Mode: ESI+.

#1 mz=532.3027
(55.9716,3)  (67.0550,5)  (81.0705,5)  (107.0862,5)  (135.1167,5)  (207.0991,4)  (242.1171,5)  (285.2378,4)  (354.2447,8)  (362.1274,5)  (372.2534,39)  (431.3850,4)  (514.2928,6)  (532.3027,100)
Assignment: Best ion formula, uncertain: C31H43NNaO5+. Another ion of the same compound would help confirm this. RT 5.5 min.
Assigned peaks: 532.3027: C31H43NNaO5+ (precursor) | 514.2928: C31H41NNaO4+ (H2O lost) | 372.2534: C23H34NO3+ | 354.2447: C23H32NO2+ | 242.1171: C15H16NO2+ | 207.0991: C10H16NaO3+ | 135.1167: C10H15+ | 107.0862: C8H11+ | 81.0705: C6H9+ | 67.0550: C5H7+

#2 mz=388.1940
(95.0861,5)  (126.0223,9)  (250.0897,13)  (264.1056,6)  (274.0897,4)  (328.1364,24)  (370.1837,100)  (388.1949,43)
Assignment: Losses from the precursor: H2O to 370.1837. Candidate ion formulas, none certain: C22H30NO3S+ (score 0.85, explains 94%). Top candidate: [M+H]+ of C22H29NO3S. Under C22H30NO3S+: peaks explained: 370.1837 C22H28NO2S+, 328.1364 C19H22NO2S+, 274.0897 C15H16NO2S+, 264.1056 C14H18NO2S+, 250.0897 C13H16NO2S+, 126.0223 C2H8NO3S+, 95.0861 C7H11+. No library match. RT 5.6 min.

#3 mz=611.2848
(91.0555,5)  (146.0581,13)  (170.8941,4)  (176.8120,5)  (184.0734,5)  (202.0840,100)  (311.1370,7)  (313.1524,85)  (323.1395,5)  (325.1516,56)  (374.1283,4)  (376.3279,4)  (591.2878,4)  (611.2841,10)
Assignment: Ion C33H40N4NaO6+, likely [M+Na]+ of C33H40N4O6; structure open. Class: Tetrapyrroles and derivatives. RT 5.4 min.
Assigned peaks: 611.2841: C33H40N4NaO6+ (precursor) | 325.1516: C14H21N4O5+ | 323.1395: C19H19N2O3+ | 311.1370: C16H20N2NaO3+ | 202.0840: C10H13NNaO2+ | 184.0734: C10H11NNaO+ | 146.0581: C7H9NNaO+

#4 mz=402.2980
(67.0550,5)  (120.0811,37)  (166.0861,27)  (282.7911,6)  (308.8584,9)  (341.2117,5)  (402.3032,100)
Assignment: Low-mass fragments fit 120.0811 C8H10N+, 67.0550 C5H7+. Often a marker: 120.0811 (phenylalanine immonium); isomers are possible. Formula: undetermined. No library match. RT 6.3 min.

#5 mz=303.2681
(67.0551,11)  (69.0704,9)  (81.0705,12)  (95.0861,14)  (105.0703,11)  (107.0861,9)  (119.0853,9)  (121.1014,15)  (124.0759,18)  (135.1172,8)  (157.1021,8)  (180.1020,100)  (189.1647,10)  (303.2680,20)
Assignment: Ion formula C21H35O+; adduct and structure open. Some main peaks are unassigned, so the spectrum may be mixed. RT 6.1 min.

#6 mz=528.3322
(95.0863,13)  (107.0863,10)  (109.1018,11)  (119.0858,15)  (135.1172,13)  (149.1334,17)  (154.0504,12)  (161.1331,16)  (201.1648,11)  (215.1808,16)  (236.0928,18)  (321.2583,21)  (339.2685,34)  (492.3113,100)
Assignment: Ion C31H46NO6+, likely [M+H]+ of C31H45NO6; structure open. Class: Steroids and steroid derivatives. RT 6.0 min.
Assigned peaks: 492.3113: C31H42NO4+ (2 H2O lost) | 339.2685: C24H35O+ | 321.2583: C24H33+ | 236.0928: C12H14NO4+ | 215.1808: C16H23+ | 201.1648: C15H21+ | 161.1331: C12H17+ | 154.0504: C7H8NO3+ | 149.1334: C11H17+ | 135.1172: C10H15+ | 119.0858: C9H11+ | 109.1018: C8H13+ | 107.0863: C8H11+ | 95.0863: C7H11+
Possible structures for C31H45NO6 [M+H]+ (probability): CC(CCC(=O)Nc1ccc(O)c(C(=O)O)c1)C1CCC2C3CCC4CC(O)CCC4(C)C3CC(O)C12C (in silico): 0.15 | CC(CCC(=O)Nc1ccc(O)c(C(=O)O)c1)C1CCC2C3C(O)CC4CC(O)CCC4(C)C3CCC12C: 0.06 | none of these: 0.79

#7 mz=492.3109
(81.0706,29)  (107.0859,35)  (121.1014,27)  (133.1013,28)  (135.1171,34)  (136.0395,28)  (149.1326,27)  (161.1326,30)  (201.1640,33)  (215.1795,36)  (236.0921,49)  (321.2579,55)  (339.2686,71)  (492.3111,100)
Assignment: Ion C31H42NO4+, likely [M+H-2H2O]+ of C31H45NO6; structure open. Class: Steroids and steroid derivatives. RT 5.9 min.
Assigned peaks: 492.3111: C31H42NO4+ (precursor) | 339.2686: C24H35O+ | 321.2579: C24H33+ | 236.0921: C12H14NO4+ | 215.1795: C16H23+ | 201.1640: C15H21+ | 161.1326: C12H17+ | 149.1326: C11H17+ | 136.0395: C7H6NO2+ | 135.1171: C10H15+ | 133.1013: C10H13+ | 121.1014: C9H13+ | 107.0859: C8H11+ | 81.0706: C6H9+
Possible structures for C31H45NO6 [M+H-2H2O]+ (probability): CC(CCC(=O)Nc1ccc(O)c(C(=O)O)c1)C1CCC2C3CCC4CC(O)CCC4(C)C3CC(O)C12C (in silico): 0.12 | CC(CCC(=O)Nc1ccc(O)c(C(=O)O)c1)C1CCC2C3C(O)CC4CC(O)CCC4(C)C3CCC12C: 0.05 | none of these: 0.83

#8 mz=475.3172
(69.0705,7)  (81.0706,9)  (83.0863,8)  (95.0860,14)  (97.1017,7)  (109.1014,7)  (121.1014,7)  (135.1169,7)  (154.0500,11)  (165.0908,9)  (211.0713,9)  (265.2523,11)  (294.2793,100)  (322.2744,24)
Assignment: Best ion formula, uncertain: C27H43N2O5+. RT 5.4 min.
Assigned peaks: 322.2744: C20H36NO2+ | 294.2793: C19H36NO+ | 265.2523: C18H33O+ | 211.0713: C9H11N2O4+ | 165.0908: C10H13O2+ | 154.0500: C7H8NO3+ | 135.1169: C10H15+ | 121.1014: C9H13+ | 109.1014: C8H13+ | 97.1017: C7H13+ | 95.0860: C7H11+ | 83.0863: C6H11+ | 81.0706: C6H9+ | 69.0705: C5H9+

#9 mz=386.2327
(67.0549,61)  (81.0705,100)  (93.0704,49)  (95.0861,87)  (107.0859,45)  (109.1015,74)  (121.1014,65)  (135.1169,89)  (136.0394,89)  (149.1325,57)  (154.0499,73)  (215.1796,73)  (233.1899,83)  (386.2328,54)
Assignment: Ion C23H32NO4+, likely [M+H]+ of C23H31NO4; structure open. RT 5.6 min.
Assigned peaks: 386.2328: C23H32NO4+ (precursor) | 233.1899: C16H25O+ | 215.1796: C16H23+ | 154.0499: C7H8NO3+ | 149.1325: C11H17+ | 136.0394: C7H6NO2+ | 135.1169: C10H15+ | 121.1014: C9H13+ | 109.1015: C8H13+ | 107.0859: C8H11+ | 95.0861: C7H11+ | 93.0704: C7H9+ | 81.0705: C6H9+ | 67.0549: C5H7+

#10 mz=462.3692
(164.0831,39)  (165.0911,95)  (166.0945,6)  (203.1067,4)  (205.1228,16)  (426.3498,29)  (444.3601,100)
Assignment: Losses from the precursor: H2O to 444.3601, 2 H2O to 426.3498. Candidate ion formulas, none certain: C27H48N3O3+ (score 0.90, explains 90%); C25H53NO4P+ (score 0.09, explains 90%). Top candidate: [M+H]+ of C27H47N3O3. Under C27H48N3O3+: assigned ions: 444.3601 C27H46N3O2+, 426.3498 C27H44N3O+, 205.1228 C13H17O2+, 203.1067 C13H15O2+, 165.0911 C10H13O2+, 164.0831 C8H10N3O+. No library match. RT 5.9 min.

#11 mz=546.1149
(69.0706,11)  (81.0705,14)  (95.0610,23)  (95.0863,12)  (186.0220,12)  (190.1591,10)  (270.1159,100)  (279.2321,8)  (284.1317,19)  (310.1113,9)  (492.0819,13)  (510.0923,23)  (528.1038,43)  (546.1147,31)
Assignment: Losses from the precursor: H2O to 528.1038. Low-mass fragments fit 95.0863 C7H11+, 95.0610 C5H7N2+, 81.0705 C6H9+, 69.0706 C5H9+. Formula: undetermined. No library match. RT 5.3 min.

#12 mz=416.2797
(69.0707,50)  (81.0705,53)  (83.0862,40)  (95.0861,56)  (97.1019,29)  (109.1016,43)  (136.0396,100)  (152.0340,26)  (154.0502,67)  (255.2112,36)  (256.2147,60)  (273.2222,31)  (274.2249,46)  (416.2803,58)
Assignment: Ion C25H38NO4+, likely [M+H]+ of C25H37NO4; structure open. Class: Benzene and substituted derivatives. RT 5.7 min.
Assigned peaks: 416.2803: C25H38NO4+ (precursor) | 273.2222: C19H29O+ | 255.2112: C19H27+ | 154.0502: C7H8NO3+ | 152.0340: C7H6NO3+ | 136.0396: C7H6NO2+ | 109.1016: C8H13+ | 97.1019: C7H13+ | 95.0861: C7H11+ | 83.0862: C6H11+ | 81.0705: C6H9+ | 69.0707: C5H9+

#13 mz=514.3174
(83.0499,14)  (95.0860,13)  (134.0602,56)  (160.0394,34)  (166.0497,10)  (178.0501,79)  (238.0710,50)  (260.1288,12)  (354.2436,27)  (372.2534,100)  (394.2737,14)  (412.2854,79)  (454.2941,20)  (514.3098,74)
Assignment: Candidate ion formulas, none certain: C30H44NO6+ (score 0.51, explains 90%). Under C30H44NO6+: main product ions: 412.2854 C26H38NO3+, 394.2737 C26H36NO2+, 372.2534 C23H34NO3+, 354.2436 C23H32NO2+, 260.1288 C15H18NO3+, 238.0710 C11H12NO5+, 178.0501 C9H8NO3+, 166.0497 C8H8NO3+, 160.0394 C9H6NO2+, 134.0602 C8H8NO+, 95.0860 C7H11+, 83.0499 C5H7O+. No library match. RT 6.3 min.

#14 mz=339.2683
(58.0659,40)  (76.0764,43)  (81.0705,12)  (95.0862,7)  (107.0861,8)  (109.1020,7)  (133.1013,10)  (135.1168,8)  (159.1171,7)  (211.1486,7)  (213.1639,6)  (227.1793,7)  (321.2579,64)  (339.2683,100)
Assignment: Best ion formula, uncertain: C24H35O+. RT 6.0 min.
Assigned peaks: 339.2683: C24H35O+ (precursor) | 321.2579: C24H33+ (H2O lost) | 227.1793: C17H23+ | 213.1639: C16H21+ | 211.1486: C16H19+ | 159.1171: C12H15+ | 135.1168: C10H15+ | 133.1013: C10H13+ | 109.1020: C8H13+ | 107.0861: C8H11+ | 95.0862: C7H11+ | 81.0705: C6H9+
Possible structures for C24H34O [M+H]+ (probability): CC12CCC3C(CCC4CC(=C5C=CC=C5)CCC43C)C1CCC2O: 0.23 | none of these: 0.77

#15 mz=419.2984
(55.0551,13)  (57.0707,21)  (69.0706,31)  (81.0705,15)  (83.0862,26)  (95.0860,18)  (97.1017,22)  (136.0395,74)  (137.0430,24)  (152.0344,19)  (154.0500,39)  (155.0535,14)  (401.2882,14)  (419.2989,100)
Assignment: Losses from the precursor: H2O to 401.2882. Low-mass fragments fit 154.0500 C7H8NO3+, 97.1017 C7H13+, 95.0860 C7H11+, 83.0862 C6H11+, 81.0705 C6H9+, 69.0706 C5H9+. Formula: undetermined. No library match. RT 5.9 min.

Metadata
Organism: Homo sapiens
Mass spectrometer: Q Exactive
Clinical group: rheumatoid arthritis
Material: feces
Method: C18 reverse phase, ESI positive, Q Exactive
Treatment: anti-inflammatory diet
Time: visit T3
Extract: methanol-water (1:1)
Title: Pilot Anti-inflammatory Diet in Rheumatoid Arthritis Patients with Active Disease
